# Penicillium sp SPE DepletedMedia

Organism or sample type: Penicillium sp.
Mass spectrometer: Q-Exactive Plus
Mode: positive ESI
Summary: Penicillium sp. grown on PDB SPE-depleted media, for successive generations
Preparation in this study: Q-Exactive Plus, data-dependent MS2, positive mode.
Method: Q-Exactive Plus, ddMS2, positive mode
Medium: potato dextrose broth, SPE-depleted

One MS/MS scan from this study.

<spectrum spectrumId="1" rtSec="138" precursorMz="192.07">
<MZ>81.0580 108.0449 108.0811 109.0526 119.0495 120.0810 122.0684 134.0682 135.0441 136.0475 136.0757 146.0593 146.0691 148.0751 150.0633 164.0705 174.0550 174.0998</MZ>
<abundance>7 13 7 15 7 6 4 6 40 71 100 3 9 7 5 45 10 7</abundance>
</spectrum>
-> Low-mass fragments fit 120.0810 C8H10N+.
